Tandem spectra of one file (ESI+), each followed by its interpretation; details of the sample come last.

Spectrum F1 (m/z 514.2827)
70.0655 : 54 = C4H8N+; 72.0810 : 37 = C4H10N+; 86.0965 : 78 = C5H12N+; 93.0704 : 6 = C7H9+; 108.0486 : 12 = C3H10NOS+; 116.0717 : 6;
120.0820 : 12; 123.0449 : 6 = C7H7O2+; 126.0221 : 100 = C2H8NO3S+; 157.1025 : 7; 159.1184 : 12; 197.1339 : 11;
208.0640 : 34 = C7H14NO4S+; 209.1348 : 7 = C13H21S+; 211.1517 : 16 = C13H23S+; 215.1427 : 13 = C15H19O+; 227.1460 : 7 = C13H23OS+; 227.1820 : 7 = C14H27S+;
229.1593 : 20 = C16H21O+; 235.1505 : 7 = C15H23S+; 253.1618 : 13 = C15H25OS+; 317.2260 : 22 = C24H29+; 335.2359 : 71 = C24H31O+; 336.2463 : 20;
353.2461 : 26 = C24H33O2+; 460.2508 : 31 = C26H38NO4S+ loss of 3 H2O; 461.2611 : 11 = C26H39NO4S+•; 478.2626 : 24 = C26H40NO5S+ loss of 2 H2O
What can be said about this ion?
Tentatively 7-oxo-taurodeoxycholate, CC(CCC(=O)NCCS(=O)(=O)O)C1CCC2C3C(=O)CC4CC(O)CCC4(C)C3CC(O)C12C (C26H43NO7S, [M+H]+). A better scan would help confirm this. Observed at 3.0 min.
Possible structures for C26H43NO7S [M+H]+ (probability): 7-oxo-taurodeoxycholate, CC(CCC(=O)NCCS(=O)(=O)O)C1CCC2C3C(=O)CC4CC(O)CCC4(C)C3CC(O)C12C: 0.65 | not listed: 0.35

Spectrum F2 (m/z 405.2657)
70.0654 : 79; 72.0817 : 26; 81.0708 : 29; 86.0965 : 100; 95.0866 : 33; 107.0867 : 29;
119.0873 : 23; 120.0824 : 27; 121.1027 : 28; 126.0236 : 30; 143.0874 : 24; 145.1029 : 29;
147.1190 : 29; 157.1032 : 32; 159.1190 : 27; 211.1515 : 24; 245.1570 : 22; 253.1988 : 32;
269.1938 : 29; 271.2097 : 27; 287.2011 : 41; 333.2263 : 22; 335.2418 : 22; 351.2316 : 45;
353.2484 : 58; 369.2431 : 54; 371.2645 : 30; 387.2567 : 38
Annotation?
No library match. No confident formula. Precursor loses H2O to 387.2567. Low-mass fragments fit 86.0965 C5H12N+, 81.0708 C6H9+, 72.0817 C4H10N+, 70.0654 C4H8N+. Possible markers: 86.0965 (leucine or isoleucine immonium), 70.0654 (proline immonium). Observed at 3.0 min.

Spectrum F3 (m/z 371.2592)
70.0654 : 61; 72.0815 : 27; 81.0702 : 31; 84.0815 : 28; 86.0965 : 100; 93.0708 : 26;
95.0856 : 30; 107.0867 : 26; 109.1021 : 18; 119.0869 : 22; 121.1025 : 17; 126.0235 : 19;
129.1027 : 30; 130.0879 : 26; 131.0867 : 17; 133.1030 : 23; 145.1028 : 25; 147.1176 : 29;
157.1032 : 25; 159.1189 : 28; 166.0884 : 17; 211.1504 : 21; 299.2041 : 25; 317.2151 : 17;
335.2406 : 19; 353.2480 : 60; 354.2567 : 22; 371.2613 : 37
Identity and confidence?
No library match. No confident formula. Precursor loses H2O to 353.2480. Low-mass fragments fit 147.1176 C11H15+, 129.1027 C6H13N2O+, 109.1021 C8H13+, 95.0856 C7H11+, 93.0708 C7H9+, 86.0965 C5H12N+, 84.0815 C5H10N+, 81.0702 C6H9+, 72.0815 C4H10N+, 70.0654 C4H8N+. Possible markers: 86.0965 (leucine or isoleucine immonium), 84.0815 (lysine or pipecolate immonium), 70.0654 (proline immonium). Observed at 3.0 min.

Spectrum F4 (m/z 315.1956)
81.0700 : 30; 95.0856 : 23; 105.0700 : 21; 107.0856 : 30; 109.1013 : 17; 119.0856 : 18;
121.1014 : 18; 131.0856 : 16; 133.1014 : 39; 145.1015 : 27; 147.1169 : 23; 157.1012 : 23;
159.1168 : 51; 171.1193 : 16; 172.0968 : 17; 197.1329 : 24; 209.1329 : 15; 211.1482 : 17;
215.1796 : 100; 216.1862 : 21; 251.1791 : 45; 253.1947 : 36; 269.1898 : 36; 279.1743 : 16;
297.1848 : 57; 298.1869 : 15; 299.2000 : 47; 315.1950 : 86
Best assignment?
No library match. No confident formula. Precursor loses H2O to 297.1848, 2 H2O to 279.1743, CH2O2 to 269.1898, CH2O2 + H2O to 251.1791. Low-mass fragments fit 159.1168 C12H15+, 157.1012 C12H13+, 147.1169 C11H15+, 145.1015 C11H13+, 133.1014 C10H13+, 131.0856 C10H11+, 121.1014 C9H13+, 119.0856 C9H11+, 109.1013 C8H13+, 107.0856 C8H11+, 105.0700 C8H9+, 95.0856 C7H11+, 81.0700 C6H9+. Observed at 3.0 min.

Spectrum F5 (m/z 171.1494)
55.0550 : 6 = C4H7+; 60.0451 : 2; 67.0552 : 2; 72.0446 : 59 = C3H6NO+ loss of C6H13N; 72.0815 : 2; 73.0485 : 2;
83.0856 : 17 = C6H11+ loss of C3H8N2O; 86.0972 : 2; 88.9536 : 2; 89.0709 : 91 = C3H9N2O+ loss of C6H10; 89.9406 : 2; 90.0750 : 2;
107.0863 : 2; 107.9510 : 2; 109.1020 : 2; 111.0451 : 2; 112.0769 : 5; 122.0193 : 13;
125.0611 : 2; 125.0975 : 2; 125.9626 : 5; 126.0564 : 2; 126.0928 : 5; 130.9669 : 8;
132.0054 : 5; 148.9772 : 23; 150.0142 : 26; 171.1492 : 100 = C9H19N2O+ (precursor)
Identity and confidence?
Tentatively 3-Cyclohexyl-1,1-dimethylurea, CN(C)C(=O)NC1CCCCC1 (C9H18N2O, [M+H]+). Observed at 3.1 min.
Possible structures for C9H18N2O [M+H]+ (probability): 3-Cyclohexyl-1,1-dimethylurea, CN(C)C(=O)NC1CCCCC1: 0.62 | not listed: 0.38

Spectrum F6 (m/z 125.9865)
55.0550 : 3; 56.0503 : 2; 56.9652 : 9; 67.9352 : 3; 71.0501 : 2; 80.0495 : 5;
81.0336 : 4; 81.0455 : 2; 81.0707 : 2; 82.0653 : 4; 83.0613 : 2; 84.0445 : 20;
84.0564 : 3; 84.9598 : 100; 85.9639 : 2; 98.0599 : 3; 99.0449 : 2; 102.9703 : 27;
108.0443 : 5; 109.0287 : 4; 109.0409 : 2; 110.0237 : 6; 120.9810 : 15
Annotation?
Reads as calcium adduct ion (CaC3H4NO2+). Observed at 3.1 min.

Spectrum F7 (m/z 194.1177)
58.0656 : 15 = C3H8N+; 67.0551 : 2 = C5H7+; 79.0548 : 2; 81.0706 : 2 = C6H9+; 91.0547 : 2; 93.0708 : 5 = C7H9+;
95.0500 : 2; 95.0863 : 2; 105.0706 : 2; 107.0503 : 5; 107.0865 : 5 = C8H11+ loss of C3H5NO2; 121.0902 : 6;
121.1024 : 5; 131.0872 : 5; 135.0443 : 56 = C8H7O2+ loss of C3H9N; 135.0821 : 2; 135.1181 : 2; 136.0495 : 6;
138.0561 : 2; 146.0656 : 11; 147.1182 : 2; 148.1124 : 14 = C10H14N+ loss of CH2O2; 149.0977 : 4; 149.9633 : 2;
172.9792 : 2; 177.0930 : 2; 177.1290 : 2; 194.1178 : 100 = C11H16NO2+ (precursor)
Best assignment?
Likely formula C11H15NO2 ([M+H]+, ion C11H16NO2+). Observed at 3.1 min.

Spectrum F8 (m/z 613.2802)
70.0654 : 18 = C4H8N+; 72.0816 : 11 = C4H10N+; 86.0965 : 28 = C5H12N+; 126.0222 : 97 = C2H8NO3S+; 159.1188 : 15; 185.1347 : 9;
199.1511 : 13 = C12H23S+; 208.0639 : 24 = C7H14NO4S+; 209.1354 : 13 = C13H21S+; 213.1668 : 12 = C13H25S+; 227.1465 : 17 = C13H23OS+; 253.1983 : 10 = C16H29S+;
255.2150 : 10 = C16H31S+; 307.2465 : 11; 319.2411 : 25; 335.2363 : 21; 336.2393 : 19; 337.2518 : 49;
353.2488 : 15; 462.2672 : 100 = C22H40NO9+; 463.2715 : 31; 478.2650 : 19; 479.2649 : 23 = C23H43O8S+; 480.2766 : 47;
481.2884 : 14; 497.2864 : 14; 498.2916 : 10 = C23H48NO6S2+; 515.2969 : 11
Annotation?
Tentative composition C26H49N2O10S2+. Observed at 3.1 min.
Possible structures for C26H45NO10S2 [M+NH4]+ (probability): 3-Sulfocholyltaurine, CC(CCC(=O)NCCS(=O)(=O)O)C1CCC2C3C(O)CC4CC(OS(=O)(=O)O)CCC4(C)C3CC(O)C12C: 0.12 | not listed: 0.88

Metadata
Source: Mus musculus
Instrument: Q-Exactive
Preparation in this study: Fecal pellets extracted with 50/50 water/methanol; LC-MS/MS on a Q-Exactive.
Sample: extract: 50/50 water/methanol; cage: 4; treatment: room air control; genotype: LDLR knockout; setting: On counter; material: feces; dose: 8 weeks; medium: high-fat diet; time: collection 14; latitude and longitude as deposited: 32.84 N, 117.26 W
Dataset: Mouse Fecal Metabolites
